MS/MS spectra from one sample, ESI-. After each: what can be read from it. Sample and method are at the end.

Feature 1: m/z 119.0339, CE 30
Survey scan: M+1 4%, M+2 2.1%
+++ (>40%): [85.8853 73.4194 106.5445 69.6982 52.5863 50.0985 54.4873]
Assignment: Ion formula probably C4H7O4-. Another ion of the same compound would help confirm this. Some main peaks are unassigned, so the spectrum may be mixed. RT 17.0 min.

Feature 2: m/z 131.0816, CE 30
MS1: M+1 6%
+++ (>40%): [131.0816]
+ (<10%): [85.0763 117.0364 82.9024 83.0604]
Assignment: Ion formula probably C5H11N2O2-. RT 17.4 min.
Assigned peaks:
  131.0816 = C5H11N2O2- (precursor)
  85.0763 = C4H9N2- (CH2O2 lost)
  83.0604 = C4H7N2- (CH4O2 lost)

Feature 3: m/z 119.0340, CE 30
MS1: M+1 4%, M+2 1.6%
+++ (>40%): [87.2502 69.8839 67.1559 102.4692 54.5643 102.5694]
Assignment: Ion formula probably C4H7O4-. Another ion of the same compound would help confirm this. Some main peaks are unassigned, so the spectrum may be mixed. RT 17.7 min.

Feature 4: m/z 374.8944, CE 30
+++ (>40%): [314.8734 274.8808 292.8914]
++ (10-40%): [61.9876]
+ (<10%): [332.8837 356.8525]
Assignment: Reads as inorganic or metal-containing ion. RT 17.9 min.

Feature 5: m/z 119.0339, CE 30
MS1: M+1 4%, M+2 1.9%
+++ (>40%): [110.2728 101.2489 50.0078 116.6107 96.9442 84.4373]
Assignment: Ion formula probably C4H7O4-. Another ion of the same compound would help confirm this. Some main peaks are unassigned, so the spectrum may be mixed. RT 18.1 min.

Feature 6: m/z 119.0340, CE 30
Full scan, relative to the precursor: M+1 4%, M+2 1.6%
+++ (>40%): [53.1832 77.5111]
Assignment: Ion formula probably C4H7O4-. Another ion of the same compound would help confirm this. Some main peaks are unassigned, so the spectrum may be mixed. RT 18.4 min.

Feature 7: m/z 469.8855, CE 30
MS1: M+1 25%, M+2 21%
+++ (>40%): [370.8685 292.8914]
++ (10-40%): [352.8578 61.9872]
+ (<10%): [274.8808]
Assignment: Reads as inorganic or metal-containing ion. RT 18.5 min.

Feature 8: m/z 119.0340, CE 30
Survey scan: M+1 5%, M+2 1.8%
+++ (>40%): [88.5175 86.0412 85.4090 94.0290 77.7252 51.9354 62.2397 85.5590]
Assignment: Ion formula probably C4H7O4-. Another ion of the same compound would help confirm this. Some main peaks are unassigned, so the spectrum may be mixed. RT 18.8 min.

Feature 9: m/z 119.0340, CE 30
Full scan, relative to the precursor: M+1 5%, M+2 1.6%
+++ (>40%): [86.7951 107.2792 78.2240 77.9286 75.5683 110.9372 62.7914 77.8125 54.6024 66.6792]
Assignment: Ion formula probably C4H7O4-. Another ion of the same compound would help confirm this. Some main peaks are unassigned, so the spectrum may be mixed. RT 18.9 min.

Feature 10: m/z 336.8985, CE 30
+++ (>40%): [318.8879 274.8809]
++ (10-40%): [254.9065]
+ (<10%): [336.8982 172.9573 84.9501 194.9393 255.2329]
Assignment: Reads as inorganic or metal-containing ion. RT 18.9 min.

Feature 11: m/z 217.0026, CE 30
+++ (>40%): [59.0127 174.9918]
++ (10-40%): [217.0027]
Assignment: Precursor loses C2H2O to 174.9918. Formula candidates: C4H11O6P2- (81% of fragment height). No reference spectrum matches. RT 19.1 min.

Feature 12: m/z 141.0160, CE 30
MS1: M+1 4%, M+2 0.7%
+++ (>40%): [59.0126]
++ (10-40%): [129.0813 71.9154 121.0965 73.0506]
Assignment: Formula: undetermined. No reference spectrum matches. RT 19.5 min.

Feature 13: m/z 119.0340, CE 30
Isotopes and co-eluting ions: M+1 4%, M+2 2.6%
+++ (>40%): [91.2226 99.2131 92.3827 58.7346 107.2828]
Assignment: Ion formula probably C4H7O4-. Another ion of the same compound would help confirm this. Some main peaks are unassigned, so the spectrum may be mixed. RT 19.6 min.

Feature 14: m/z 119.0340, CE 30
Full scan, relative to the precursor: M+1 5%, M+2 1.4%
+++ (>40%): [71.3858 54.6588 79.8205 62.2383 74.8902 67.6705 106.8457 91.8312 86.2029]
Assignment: Ion formula probably C4H7O4-. Another ion of the same compound would help confirm this. Some main peaks are unassigned, so the spectrum may be mixed. RT 19.6 min.

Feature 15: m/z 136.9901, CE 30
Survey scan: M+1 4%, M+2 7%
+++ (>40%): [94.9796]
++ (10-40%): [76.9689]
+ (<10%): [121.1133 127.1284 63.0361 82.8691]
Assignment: Ion formula probably C3H5O4S-. RT 19.7 min.
Assigned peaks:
  94.9796 = CH3O3S- (C2H2O lost)
  76.9689 = CHO2S- (C2H4O2 lost)

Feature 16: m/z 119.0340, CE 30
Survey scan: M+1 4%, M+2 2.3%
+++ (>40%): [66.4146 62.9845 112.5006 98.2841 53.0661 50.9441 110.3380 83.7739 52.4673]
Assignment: Ion formula probably C4H7O4-. Another ion of the same compound would help confirm this. Some main peaks are unassigned, so the spectrum may be mixed. RT 20.3 min.

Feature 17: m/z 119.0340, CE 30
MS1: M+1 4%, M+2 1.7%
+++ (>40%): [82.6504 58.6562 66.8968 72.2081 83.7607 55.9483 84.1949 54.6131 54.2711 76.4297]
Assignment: Ion formula probably C4H7O4-. Another ion of the same compound would help confirm this. Some main peaks are unassigned, so the spectrum may be mixed. RT 20.4 min.

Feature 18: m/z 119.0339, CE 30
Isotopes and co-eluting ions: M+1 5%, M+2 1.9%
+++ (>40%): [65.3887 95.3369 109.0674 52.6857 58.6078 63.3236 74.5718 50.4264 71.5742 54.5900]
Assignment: Ion formula probably C4H7O4-. Another ion of the same compound would help confirm this. Some main peaks are unassigned, so the spectrum may be mixed. RT 21.2 min.

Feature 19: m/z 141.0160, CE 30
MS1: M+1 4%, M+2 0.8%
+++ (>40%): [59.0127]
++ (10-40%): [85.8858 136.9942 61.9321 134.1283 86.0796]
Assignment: Formula: undetermined. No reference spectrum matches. RT 21.2 min.

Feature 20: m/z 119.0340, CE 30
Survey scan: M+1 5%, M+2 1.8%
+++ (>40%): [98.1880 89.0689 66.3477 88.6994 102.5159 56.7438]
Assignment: Ion formula probably C4H7O4-. Another ion of the same compound would help confirm this. Some main peaks are unassigned, so the spectrum may be mixed. RT 21.3 min.

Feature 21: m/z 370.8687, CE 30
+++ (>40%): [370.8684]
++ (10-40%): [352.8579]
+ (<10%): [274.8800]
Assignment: Reads as inorganic or metal-containing ion. RT 21.5 min.

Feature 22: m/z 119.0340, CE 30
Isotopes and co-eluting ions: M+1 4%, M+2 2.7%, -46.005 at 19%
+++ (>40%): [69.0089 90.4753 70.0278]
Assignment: Ion formula probably C4H7O4-. Another ion of the same compound would help confirm this. Some main peaks are unassigned, so the spectrum may be mixed. RT 21.8 min.

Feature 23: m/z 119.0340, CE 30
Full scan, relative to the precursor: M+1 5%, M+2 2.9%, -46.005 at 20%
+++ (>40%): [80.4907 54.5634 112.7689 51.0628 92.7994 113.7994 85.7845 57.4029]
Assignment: Ion formula probably C4H7O4-. Another ion of the same compound would help confirm this. Some main peaks are unassigned, so the spectrum may be mixed. RT 21.9 min.

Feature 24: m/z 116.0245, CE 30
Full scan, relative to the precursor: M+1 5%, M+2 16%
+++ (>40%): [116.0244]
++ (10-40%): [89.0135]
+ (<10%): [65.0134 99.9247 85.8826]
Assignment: Ion C6H2N3-, likely [M-H]- of C6H3N3; structure open. A better scan would help confirm this. RT 22.0 min.

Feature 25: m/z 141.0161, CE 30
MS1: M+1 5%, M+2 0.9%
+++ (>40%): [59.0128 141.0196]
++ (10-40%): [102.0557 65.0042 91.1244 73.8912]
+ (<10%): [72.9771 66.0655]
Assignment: Formula: undetermined. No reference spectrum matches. RT 22.0 min.

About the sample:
Sample origin: Mus musculus
Instrument: Thermo Q Exactive HF-X Orbitrap
Extract: acetonitrile/methanol/water 4/4/2
Genotype: wild type
Material: Liver
Treatment: fed (control)
Method: HILIC negative mode
Data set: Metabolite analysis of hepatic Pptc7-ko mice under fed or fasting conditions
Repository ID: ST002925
